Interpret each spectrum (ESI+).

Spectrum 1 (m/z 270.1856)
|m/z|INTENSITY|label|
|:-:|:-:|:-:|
|81.070|21|C6H9+|
|85.065|15|C5H9O+|
|95.086|32|C7H11+|
|97.065|17|C6H9O+|
|99.080|18|C6H11O+|
|106.086|13||
|107.085|15|C8H11+|
|109.101|19|C8H13+|
|119.086|33|C9H11+|
|120.081|22|C8H10N+|
|121.101|16|C9H13+|
|123.081|36|C8H11O+|
|126.092|15|C7H12NO+|
|127.039|13||
|133.101|15|C10H13+|
|145.101|21|C11H13+|
|146.815|13||
|147.117|17|C11H15+|
|148.076|140|C9H10NO+|
|179.107|22||
|207.138|20||
|212.106|13|C14H14NO+ (loss of C4H10)|
|217.122|19||
|226.159|84|C16H20N+ (loss of C2H4O)|
|227.162|14||
|235.169|22||
|253.144|16||
|270.185|999|precursor|
Assignment: Likely formula C18H23NO ([M+H]+, ion C18H24NO+). Confidence 0.72. Observed at 3.6 min.

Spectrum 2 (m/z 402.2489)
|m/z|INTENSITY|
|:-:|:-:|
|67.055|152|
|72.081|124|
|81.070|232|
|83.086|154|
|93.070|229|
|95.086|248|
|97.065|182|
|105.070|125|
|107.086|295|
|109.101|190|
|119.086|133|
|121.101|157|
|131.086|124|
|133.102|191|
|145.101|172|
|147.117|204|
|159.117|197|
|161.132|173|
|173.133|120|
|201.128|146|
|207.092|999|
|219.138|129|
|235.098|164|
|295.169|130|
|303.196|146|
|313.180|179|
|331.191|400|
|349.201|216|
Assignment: Fragments with one fitting formula: 173.133 C13H17+, 161.132 C12H17+, 159.117 C12H15+, 147.117 C11H15+, 145.101 C11H13+, 133.102 C10H13+, 131.086 C10H11+, 121.101 C9H13+, 119.086 C9H11+, 109.101 C8H13+, 107.086 C8H11+, 105.070 C8H9+, 97.065 C6H9O+, 95.086 C7H11+, 93.070 C7H9+, 83.086 C6H11+, 81.070 C6H9+, 72.081 C4H10N+, 67.055 C5H7+. Observed at 3.8 min.

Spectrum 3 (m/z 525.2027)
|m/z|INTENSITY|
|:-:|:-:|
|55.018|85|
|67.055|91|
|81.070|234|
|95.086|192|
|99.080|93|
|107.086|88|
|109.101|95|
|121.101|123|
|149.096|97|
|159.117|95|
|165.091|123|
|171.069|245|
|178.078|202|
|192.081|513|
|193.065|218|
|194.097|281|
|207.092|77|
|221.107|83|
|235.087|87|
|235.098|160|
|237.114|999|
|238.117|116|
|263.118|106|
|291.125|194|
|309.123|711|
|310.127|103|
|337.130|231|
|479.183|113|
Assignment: Fragments with one fitting formula: 159.117 C12H15+, 149.096 C10H13O+, 121.101 C9H13+, 109.101 C8H13+, 107.086 C8H11+, 99.080 C6H11O+, 95.086 C7H11+, 81.070 C6H9+, 67.055 C5H7+, 55.018 C3H3O+. Observed at 4.1 min.

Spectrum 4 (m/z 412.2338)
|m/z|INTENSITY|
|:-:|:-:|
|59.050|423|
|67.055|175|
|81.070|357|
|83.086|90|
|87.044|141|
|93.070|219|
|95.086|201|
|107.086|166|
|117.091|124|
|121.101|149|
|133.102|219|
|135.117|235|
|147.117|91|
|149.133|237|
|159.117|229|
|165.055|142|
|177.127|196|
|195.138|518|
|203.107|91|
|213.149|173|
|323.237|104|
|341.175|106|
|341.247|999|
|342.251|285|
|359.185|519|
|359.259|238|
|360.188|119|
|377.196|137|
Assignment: Fragments with one fitting formula: 159.117 C12H15+, 149.133 C11H17+, 147.117 C11H15+, 135.117 C10H15+, 133.102 C10H13+, 121.101 C9H13+, 117.091 C6H13O2+, 107.086 C8H11+, 95.086 C7H11+, 93.070 C7H9+, 87.044 C4H7O2+, 83.086 C6H11+, 81.070 C6H9+, 67.055 C5H7+, 59.050 C3H7O+. Observed at 4.0 min.

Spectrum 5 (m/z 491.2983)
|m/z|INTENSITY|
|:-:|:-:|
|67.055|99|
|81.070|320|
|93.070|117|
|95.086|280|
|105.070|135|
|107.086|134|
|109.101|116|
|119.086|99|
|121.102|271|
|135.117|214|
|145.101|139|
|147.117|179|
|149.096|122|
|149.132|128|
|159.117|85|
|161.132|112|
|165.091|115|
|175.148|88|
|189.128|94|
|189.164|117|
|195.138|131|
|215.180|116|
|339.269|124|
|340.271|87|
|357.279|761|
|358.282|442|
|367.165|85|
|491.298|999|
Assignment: Fragments with one fitting formula: 165.091 C10H13O2+, 161.132 C12H17+, 159.117 C12H15+, 149.132 C11H17+, 149.096 C10H13O+, 147.117 C11H15+, 145.101 C11H13+, 135.117 C10H15+, 121.102 C9H13+, 119.086 C9H11+, 109.101 C8H13+, 107.086 C8H11+, 105.070 C8H9+, 95.086 C7H11+, 93.070 C7H9+, 81.070 C6H9+, 67.055 C5H7+. Observed at 4.3 min.

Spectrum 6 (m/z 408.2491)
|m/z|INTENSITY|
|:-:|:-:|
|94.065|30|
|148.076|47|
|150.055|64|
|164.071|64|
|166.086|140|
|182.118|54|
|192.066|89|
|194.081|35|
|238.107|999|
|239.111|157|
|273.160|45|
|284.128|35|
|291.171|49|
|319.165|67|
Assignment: Fragments with one fitting formula: 166.086 C9H12NO2+. Ranked ion formulas (unconfirmed): C21H34N3O5+ (score 0.46, explains 82%). Observed at 3.5 min.

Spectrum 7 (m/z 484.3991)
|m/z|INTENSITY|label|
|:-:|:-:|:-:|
|69.070|81|C5H9+|
|81.070|134|C6H9+|
|83.086|68|C6H11+|
|85.065|44|C5H9O+|
|87.044|104|C4H7O2+|
|89.060|94||
|91.889|67||
|93.070|97|C7H9+|
|95.086|53|C7H11+|
|99.044|68|C5H7O2+|
|99.081|41|C6H11O+|
|103.039|407|C4H7O3+|
|107.086|63|C8H11+|
|109.065|47|C7H9O+|
|109.102|65|C8H13+|
|119.086|68|C9H11+|
|123.081|43|C8H11O+|
|131.086|44|C10H11+|
|133.087|83||
|135.117|91|C10H15+|
|145.102|68|C11H13+|
|147.117|52|C11H15+|
|159.118|55|C12H15+|
|161.133|38||
|197.154|999|C12H21O2+|
|198.158|123||
|413.305|65||
|431.317|80||
Assignment: Best ion formula, uncertain: C28H54NO5+. The call may need more than this one scan. Confidence 0.57. Observed at 4.2 min.

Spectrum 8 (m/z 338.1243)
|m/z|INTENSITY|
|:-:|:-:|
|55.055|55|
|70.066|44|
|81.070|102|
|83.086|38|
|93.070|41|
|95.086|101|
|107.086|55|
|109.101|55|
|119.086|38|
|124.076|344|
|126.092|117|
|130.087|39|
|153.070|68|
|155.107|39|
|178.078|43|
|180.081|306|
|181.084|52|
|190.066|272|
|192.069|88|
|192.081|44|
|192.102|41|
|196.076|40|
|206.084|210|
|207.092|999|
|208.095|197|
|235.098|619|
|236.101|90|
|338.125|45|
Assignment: Fragments with one fitting formula: 126.092 C7H12NO+, 124.076 C7H10NO+, 109.101 C8H13+, 107.086 C8H11+, 95.086 C7H11+, 81.070 C6H9+, 55.055 C4H7+. Observed at 3.4 min.

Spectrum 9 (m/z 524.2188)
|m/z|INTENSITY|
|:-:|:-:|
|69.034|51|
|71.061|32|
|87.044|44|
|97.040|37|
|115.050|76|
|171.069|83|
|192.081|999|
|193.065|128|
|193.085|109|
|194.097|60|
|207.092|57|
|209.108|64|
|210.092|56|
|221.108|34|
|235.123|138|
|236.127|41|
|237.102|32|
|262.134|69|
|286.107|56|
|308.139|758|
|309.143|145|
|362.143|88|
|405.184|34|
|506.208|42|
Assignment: Fragments with one fitting formula: 115.050 C4H7N2O2+, 69.034 C4H5O+. Observed at 3.6 min.

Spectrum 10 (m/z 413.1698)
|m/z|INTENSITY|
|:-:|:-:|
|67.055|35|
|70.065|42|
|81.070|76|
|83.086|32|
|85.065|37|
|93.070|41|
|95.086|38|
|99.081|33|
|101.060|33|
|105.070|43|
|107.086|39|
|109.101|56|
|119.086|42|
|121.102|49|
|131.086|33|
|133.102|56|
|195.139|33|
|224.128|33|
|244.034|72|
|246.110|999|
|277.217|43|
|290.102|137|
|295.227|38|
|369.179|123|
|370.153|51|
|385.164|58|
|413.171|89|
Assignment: Best ion formula, uncertain: C21H22N6NaO2+. This ion alone may not settle the call. Observed at 3.8 min.

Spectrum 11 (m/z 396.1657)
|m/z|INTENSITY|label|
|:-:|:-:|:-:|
|59.050|259|C3H7O+|
|81.070|355|C6H9+|
|84.081|369||
|93.070|358|C7H9+|
|95.086|446|C7H11+|
|101.060|425|C5H9O2+|
|105.070|390|C8H9+|
|109.101|259|C8H13+|
|124.076|630||
|131.086|279|C10H11+|
|133.102|269|C10H13+|
|166.086|313|C9H12NO2+|
|208.097|999|C11H14NO3+|
|209.100|270||
|210.059|487||
|225.128|507|C16H17O+|
|226.108|846|C11H16NO4+|
|235.099|270|C16H13NO+•|
|243.138|331|C16H19O2+|
|269.117|646|C17H17O3+|
|271.133|317|C17H19O3+|
|285.124|254||
|286.128|438||
|287.129|304|C17H19O4+|
|304.137|308||
|315.123|980|C18H19O5+ (loss of CH7NO3)|
|316.126|312||
|343.118|529|C19H19O6+ (loss of 2 H2O + NH3)|
Assignment: Best ion formula, uncertain: C19H26NO8+. Confidence 0.55. Observed at 3.5 min.

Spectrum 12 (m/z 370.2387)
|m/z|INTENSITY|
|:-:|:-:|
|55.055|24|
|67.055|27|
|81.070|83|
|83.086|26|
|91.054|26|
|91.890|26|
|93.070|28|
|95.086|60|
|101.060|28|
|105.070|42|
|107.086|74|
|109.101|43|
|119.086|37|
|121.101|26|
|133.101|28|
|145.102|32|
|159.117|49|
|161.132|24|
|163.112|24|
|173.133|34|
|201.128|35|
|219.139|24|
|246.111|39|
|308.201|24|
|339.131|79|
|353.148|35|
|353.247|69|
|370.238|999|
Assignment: Fragments with one fitting formula: 173.133 C13H17+, 163.112 C11H15O+, 161.132 C12H17+, 159.117 C12H15+, 145.102 C11H13+, 133.101 C10H13+, 121.101 C9H13+, 119.086 C9H11+, 109.101 C8H13+, 107.086 C8H11+, 105.070 C8H9+, 101.060 C5H9O2+, 95.086 C7H11+, 93.070 C7H9+, 91.054 C7H7+, 83.086 C6H11+, 81.070 C6H9+, 67.055 C5H7+, 55.055 C4H7+. Possible markers: 91.054 (benzyl or tropylium). Observed at 3.7 min.

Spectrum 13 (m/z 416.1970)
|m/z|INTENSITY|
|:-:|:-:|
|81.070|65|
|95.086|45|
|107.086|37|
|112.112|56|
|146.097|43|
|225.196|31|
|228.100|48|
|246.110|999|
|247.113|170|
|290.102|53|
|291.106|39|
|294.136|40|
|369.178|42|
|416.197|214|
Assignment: Fragments with one fitting formula: 112.112 C7H14N+, 81.070 C6H9+. Observed at 3.8 min.

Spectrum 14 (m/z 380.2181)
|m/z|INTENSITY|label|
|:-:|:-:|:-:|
|84.081|33||
|124.076|135|C7H10NO+|
|208.097|33||
|229.134|55|C14H17N2O+|
|243.112|57||
|257.128|962||
|258.132|180||
|259.146|42||
|263.201|37||
|273.185|54|C18H25O2+|
|285.123|420|C16H17N2O3+ (loss of C3H13NO2)|
|286.127|77||
|291.195|42|C18H27O3+ (loss of CH3N3O2)|
|303.134|999|C16H19N2O4+ (loss of C3H11NO)|
|304.137|171||
Assignment: Best ion formula, uncertain: C19H30N3O5+. Confidence 0.82. Observed at 3.3 min.

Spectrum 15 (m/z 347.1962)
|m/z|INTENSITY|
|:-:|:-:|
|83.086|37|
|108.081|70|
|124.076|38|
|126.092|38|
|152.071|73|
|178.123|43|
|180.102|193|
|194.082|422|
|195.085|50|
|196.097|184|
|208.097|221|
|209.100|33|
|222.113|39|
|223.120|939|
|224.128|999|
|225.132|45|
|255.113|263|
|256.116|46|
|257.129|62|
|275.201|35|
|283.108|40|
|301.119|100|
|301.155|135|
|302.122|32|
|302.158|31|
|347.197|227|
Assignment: Neutral losses: C2H6O to 301.155. Fragments with one fitting formula: 152.071 C8H10NO2+, 108.081 C7H10N+. Ranked ion formulas (unconfirmed): C19H27N2O4+ (score 0.37, explains 78%). Observed at 3.4 min.
